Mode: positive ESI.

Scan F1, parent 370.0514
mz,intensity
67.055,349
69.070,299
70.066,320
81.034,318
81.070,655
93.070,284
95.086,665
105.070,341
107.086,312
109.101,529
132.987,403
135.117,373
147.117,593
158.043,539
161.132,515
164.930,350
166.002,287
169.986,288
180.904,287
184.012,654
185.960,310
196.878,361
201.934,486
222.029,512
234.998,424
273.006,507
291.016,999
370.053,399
Ion formula C10H14N5NaO7P+; adduct and structure open. This ion alone may not settle the call. (p = 0.95). Retention 20 s.

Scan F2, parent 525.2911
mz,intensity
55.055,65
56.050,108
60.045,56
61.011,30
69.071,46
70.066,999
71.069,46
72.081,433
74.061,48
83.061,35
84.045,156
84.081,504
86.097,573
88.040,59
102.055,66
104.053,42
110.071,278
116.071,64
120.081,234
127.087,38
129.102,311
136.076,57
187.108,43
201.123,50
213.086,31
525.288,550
By mass alone: 86.097 C5H12N+, 84.081 C5H10N+, 70.066 C4H8N+. Formula candidates: C25H41N4O8+ (97% of fragment height). Retention 139 s.

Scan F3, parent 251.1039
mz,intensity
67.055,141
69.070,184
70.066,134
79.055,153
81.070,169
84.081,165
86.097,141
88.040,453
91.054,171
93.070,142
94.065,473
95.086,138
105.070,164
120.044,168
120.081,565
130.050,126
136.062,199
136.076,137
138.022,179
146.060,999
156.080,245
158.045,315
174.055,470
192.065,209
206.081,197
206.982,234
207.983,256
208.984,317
By mass alone: 120.081 C8H10N+, 94.065 C6H8N+, 88.040 C3H6NO2+. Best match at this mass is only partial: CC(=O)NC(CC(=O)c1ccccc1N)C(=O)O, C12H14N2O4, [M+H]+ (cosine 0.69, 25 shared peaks). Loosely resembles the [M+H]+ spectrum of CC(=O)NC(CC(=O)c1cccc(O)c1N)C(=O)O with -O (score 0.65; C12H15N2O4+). Retention 139 s.

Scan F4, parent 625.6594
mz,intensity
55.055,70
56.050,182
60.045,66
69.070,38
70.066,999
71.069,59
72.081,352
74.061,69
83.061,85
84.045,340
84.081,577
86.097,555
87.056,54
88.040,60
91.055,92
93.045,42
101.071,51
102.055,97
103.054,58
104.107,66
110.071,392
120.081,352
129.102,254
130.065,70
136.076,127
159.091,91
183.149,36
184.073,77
By mass alone: 86.097 C5H12N+, 84.081 C5H10N+, 70.066 C4H8N+. Formula candidates: C40H85N2O2+ (90% of fragment height). Retention 147 s.

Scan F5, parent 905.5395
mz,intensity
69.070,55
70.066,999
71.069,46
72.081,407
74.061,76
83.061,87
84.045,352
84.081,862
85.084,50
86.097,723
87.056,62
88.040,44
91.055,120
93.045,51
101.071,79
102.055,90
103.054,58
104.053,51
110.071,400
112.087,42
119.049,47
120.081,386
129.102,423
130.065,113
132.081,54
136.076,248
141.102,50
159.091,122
By mass alone: 86.097 C5H12N+, 84.081 C5H10N+, 70.066 C4H8N+. Retention 150 s.

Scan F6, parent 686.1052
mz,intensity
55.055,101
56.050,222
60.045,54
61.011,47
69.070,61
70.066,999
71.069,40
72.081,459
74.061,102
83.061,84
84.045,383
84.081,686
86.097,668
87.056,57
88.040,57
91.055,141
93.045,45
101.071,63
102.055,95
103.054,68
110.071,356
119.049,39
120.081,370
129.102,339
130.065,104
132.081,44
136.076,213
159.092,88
By mass alone: 86.097 C5H12N+, 84.081 C5H10N+, 70.066 C4H8N+. Retention 151 s.

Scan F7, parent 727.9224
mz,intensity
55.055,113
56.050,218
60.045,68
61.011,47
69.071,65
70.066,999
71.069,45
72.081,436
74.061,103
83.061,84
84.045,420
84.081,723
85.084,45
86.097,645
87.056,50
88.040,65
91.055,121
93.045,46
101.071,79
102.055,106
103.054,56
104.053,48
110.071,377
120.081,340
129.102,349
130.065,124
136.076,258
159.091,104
By mass alone: 86.097 C5H12N+, 84.081 C5H10N+, 70.066 C4H8N+. Retention 152 s.

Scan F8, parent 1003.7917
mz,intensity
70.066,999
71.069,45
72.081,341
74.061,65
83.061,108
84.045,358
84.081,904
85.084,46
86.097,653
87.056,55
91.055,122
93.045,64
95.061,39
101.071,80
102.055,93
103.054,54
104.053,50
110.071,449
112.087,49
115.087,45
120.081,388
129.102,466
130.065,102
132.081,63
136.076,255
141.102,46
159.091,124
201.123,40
By mass alone: 86.097 C5H12N+, 84.081 C5H10N+, 70.066 C4H8N+. Retention 152 s.

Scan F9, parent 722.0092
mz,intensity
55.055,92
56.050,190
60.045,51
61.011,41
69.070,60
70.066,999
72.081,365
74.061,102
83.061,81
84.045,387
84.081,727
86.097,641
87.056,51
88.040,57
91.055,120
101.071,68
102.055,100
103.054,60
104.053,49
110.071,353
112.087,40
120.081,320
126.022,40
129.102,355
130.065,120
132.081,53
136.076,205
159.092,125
By mass alone: 86.097 C5H12N+, 84.081 C5H10N+, 70.066 C4H8N+. Retention 153 s.

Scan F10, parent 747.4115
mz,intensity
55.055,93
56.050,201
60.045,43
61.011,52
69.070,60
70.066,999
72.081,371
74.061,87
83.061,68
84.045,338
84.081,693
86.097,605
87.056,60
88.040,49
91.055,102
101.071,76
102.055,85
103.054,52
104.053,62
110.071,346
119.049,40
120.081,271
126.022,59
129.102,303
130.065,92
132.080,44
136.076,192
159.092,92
By mass alone: 86.097 C5H12N+, 84.081 C5H10N+, 70.066 C4H8N+. Retention 153 s.

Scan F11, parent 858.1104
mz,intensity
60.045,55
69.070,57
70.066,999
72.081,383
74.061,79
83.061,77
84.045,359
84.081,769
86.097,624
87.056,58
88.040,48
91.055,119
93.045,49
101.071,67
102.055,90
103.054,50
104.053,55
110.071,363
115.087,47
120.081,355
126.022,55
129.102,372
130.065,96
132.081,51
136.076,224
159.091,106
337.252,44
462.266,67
By mass alone: 86.097 C5H12N+, 84.081 C5H10N+, 70.066 C4H8N+. Retention 153 s.

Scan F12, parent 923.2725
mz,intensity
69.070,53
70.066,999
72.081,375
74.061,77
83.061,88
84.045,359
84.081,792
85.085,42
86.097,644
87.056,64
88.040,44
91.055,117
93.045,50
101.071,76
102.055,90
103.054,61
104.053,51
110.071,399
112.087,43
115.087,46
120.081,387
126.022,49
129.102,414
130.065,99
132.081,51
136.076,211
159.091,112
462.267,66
By mass alone: 86.097 C5H12N+, 84.081 C5H10N+, 70.066 C4H8N+. Retention 154 s.

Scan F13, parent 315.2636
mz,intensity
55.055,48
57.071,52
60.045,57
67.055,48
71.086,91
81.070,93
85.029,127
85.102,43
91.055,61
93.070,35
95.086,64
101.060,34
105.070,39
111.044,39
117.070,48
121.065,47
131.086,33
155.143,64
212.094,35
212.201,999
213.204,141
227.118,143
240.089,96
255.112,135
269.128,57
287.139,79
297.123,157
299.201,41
Main product ions: 212.201 C13H26NO+, 85.029 C4H5O2+, 81.070 C6H9+, 71.086 C5H11+. [M+H]+ of C17H34N2O3; best candidate, uncertain: 2-[3-(decanoylamino)propyl-dimethylazaniumyl]acetate, CCCCCCCCCC(=O)NCCC[N+](C)(C)CC(=O)[O-]. (p = 0.64). Retention 155 s.
Structure candidates for C17H34N2O3 [M+H]+, most likely first: 2-[3-(decanoylamino)propyl-dimethylazaniumyl]acetate, CCCCCCCCCC(=O)NCCC[N+](C)(C)CC(=O)[O-] (64%); something else (36%)

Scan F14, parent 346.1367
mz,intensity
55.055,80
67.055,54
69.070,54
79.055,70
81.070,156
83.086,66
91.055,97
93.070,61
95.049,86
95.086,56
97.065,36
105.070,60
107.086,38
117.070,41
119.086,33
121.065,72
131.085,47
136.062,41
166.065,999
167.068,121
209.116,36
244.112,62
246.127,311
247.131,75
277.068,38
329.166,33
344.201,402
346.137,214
By mass alone: 95.049 C6H7O+, 91.055 C7H7+, 81.070 C6H9+. Retention 155 s.

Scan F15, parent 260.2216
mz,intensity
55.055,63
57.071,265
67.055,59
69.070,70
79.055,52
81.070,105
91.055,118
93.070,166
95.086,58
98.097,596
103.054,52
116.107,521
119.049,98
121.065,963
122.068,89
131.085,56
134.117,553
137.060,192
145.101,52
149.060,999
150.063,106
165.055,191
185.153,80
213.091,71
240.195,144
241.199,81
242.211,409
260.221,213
Neutral losses: H2O to 242.211. Best ion formula, uncertain: C14H30NO3+. (p = 0.82). Retention 160 s.
Structure candidates for C14H29NO3 [M+H]+, most likely first: N,N-bis(2-hydroxypropyl)octanamide, CCCCCCCC(=O)N(CC(C)O)CC(C)O (15%); N,N-bis(3-hydroxypropyl)octanamide, CCCCCCCC(=O)N(CCCO)CCCO (5%); something else (80%)

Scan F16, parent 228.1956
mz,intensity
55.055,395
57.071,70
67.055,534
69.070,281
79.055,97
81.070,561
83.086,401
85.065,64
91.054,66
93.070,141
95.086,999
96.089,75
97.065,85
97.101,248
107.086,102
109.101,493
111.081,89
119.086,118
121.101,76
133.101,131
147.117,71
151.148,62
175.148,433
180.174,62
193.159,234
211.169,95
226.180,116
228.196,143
Neutral losses: H2O + NH3 to 193.159. Fragments: 95.086 C7H11+, 81.070 C6H9+. Best ion formula, uncertain: C13H26NO2+. Likely class: Fatty Acyls. (p = 0.81). Retention 161 s.

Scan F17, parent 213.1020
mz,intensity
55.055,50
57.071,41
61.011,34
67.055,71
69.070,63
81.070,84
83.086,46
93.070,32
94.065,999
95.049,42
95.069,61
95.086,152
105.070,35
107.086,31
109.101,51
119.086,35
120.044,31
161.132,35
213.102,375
[M+H]+ of C13H12N2O; best candidate, uncertain: 1,3-Diphenylurea, O=C(Nc1ccccc1)Nc1ccccc1. The call may need more than this one scan. (p = 0.59). Retention 164 s.
Structure candidates for C13H12N2O [M+H]+, most likely first: 1,3-Diphenylurea, O=C(Nc1ccccc1)Nc1ccccc1 (59%); something else (41%)

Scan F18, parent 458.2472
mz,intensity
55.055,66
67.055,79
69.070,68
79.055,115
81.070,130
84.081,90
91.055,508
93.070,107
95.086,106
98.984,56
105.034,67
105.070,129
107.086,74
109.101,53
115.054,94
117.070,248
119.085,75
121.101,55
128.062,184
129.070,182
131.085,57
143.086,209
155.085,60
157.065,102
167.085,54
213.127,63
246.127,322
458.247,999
By mass alone: 143.086 C11H11+, 117.070 C9H9+, 91.055 C7H7+. Formula candidates: C33H32NO+ (100% of fragment height); C25H36N3O3S+ (100% of fragment height). Retention 169 s.

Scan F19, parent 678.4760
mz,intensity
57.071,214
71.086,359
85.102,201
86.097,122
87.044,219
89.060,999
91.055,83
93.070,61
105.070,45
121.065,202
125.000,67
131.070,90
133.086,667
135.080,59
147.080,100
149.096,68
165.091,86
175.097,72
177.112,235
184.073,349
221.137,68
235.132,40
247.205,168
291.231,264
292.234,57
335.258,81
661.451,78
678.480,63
By mass alone: 89.060 C4H9O2+, 87.044 C4H7O2+, 71.086 C5H11+. Formula candidates: C35H68NO11+ (100% of fragment height). Retention 184 s.

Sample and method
Organism: Mus musculus
Instrument: Q Exactive Plus
Study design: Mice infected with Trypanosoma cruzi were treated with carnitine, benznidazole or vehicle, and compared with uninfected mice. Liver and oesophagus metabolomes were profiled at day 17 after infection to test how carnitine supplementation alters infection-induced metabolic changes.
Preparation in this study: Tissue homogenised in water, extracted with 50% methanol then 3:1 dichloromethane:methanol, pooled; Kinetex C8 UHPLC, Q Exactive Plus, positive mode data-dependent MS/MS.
Health: acute Chagas disease
Treatment: infected, carnitine
Time: 17 days after infection
Method: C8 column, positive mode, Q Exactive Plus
Material: oesophagus
Strain: C3H/HeJ
Data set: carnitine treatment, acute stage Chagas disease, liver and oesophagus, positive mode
